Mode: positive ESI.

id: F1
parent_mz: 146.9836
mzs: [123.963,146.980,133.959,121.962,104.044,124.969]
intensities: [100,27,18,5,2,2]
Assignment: Likely inorganic or metal-containing ion. RT = 10.4 min

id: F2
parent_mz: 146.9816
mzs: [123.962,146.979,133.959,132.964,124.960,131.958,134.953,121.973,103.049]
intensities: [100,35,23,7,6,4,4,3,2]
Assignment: Likely inorganic or metal-containing ion. RT = 10.2 min

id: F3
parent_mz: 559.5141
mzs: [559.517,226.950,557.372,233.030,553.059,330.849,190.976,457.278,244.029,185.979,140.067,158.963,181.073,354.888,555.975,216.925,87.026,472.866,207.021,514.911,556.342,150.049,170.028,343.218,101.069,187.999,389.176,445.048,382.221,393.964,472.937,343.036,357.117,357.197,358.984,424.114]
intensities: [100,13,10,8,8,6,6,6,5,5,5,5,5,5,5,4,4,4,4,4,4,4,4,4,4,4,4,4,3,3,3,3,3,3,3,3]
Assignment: Tentative composition C34H68N2NaO2+. Another ion of the same compound would help confirm this. RT = 10.4 min

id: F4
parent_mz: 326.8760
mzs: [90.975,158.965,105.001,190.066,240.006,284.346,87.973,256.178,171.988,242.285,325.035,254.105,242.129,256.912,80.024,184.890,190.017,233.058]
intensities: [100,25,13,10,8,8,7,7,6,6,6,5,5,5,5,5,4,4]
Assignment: Reads as salt cluster ion (C2H4O4Cl2F3Na3K+). A better scan would help confirm this. RT = 10.2 min

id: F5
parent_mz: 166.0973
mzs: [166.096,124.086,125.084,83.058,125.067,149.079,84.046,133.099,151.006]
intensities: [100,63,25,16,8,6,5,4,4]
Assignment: Precursor loses C2H2O to 124.086. C8H12N3O+; most likely C8H11N3O as [M+H]+. No structure assigned. Likely class: Organonitrogen compounds. A better scan would help confirm this. RT = 10.3 min.
Ranked candidates for C8H11N3O [M+H]+: N-(2,5-dimethylpyrimidin-4-yl)acetamide, CC(=O)Nc1nc(C)ncc1C (in silico): 0.06 | N-(2,6-dimethylpyrimidin-4-yl)acetamide, CC(=O)Nc1cc(C)nc(C)n1 (in silico): 0.05 | N-(4,6-dimethylpyrimidin-2-yl)acetamide, CC(=O)Nc1nc(C)cc(C)n1: 0.05 | not listed: 0.84

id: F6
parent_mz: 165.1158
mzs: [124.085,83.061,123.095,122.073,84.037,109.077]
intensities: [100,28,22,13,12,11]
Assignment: Fragments with one fitting formula: 109.077 C6H9N2+, 83.061 C4H7N2+. No formula scored well. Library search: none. RT = 10.3 min

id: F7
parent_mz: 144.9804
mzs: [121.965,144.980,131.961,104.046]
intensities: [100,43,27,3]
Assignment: Likely inorganic or metal-containing ion. RT = 10.2 min

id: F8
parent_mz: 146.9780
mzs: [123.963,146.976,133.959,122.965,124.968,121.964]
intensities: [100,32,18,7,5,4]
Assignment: Likely inorganic or metal-containing ion. RT = 10.4 min

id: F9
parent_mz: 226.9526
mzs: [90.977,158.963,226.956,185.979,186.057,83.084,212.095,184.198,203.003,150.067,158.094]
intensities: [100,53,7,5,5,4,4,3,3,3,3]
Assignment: Reads as salt cluster ion (C3HO4F3Na3+). RT = 10.2 min

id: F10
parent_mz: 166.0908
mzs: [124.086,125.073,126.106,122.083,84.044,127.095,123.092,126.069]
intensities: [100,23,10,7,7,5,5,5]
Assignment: No formula scored well. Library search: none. RT = 10.4 min

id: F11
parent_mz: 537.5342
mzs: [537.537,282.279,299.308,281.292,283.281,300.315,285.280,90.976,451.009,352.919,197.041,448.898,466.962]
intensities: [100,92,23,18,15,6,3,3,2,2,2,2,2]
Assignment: C34H69N2O2+; most likely C34H68N2O2 as [M+H]+. No structure assigned. A better scan would help confirm this. RT = 10.5 min.
Ranked candidates for C34H68N2O2 [M+H]+: N-[2-(hexadecanoylamino)ethyl]hexadecanamide, CCCCCCCCCCCCCCCC(=O)NCCNC(=O)CCCCCCCCCCCCCCC: 0.45 | not listed: 0.55

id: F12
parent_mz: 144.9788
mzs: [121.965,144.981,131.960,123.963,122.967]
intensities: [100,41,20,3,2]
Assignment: Likely inorganic or metal-containing ion. RT = 10.2 min

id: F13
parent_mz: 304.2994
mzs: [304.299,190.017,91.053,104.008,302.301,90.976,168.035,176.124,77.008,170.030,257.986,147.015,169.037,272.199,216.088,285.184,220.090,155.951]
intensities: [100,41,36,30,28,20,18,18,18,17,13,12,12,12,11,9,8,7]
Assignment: Tentative composition C21H38N+. A better scan would help confirm this. Much of the strong signal is not assigned to this ion. RT = 10.3 min

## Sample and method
Sample origin: Homo sapiens
Mass spectrometer: maXis
Study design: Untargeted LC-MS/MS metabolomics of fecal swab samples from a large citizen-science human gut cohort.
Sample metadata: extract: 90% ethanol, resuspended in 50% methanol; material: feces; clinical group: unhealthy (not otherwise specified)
Study: AmericanGut3K dataset
Keywords: Fecal
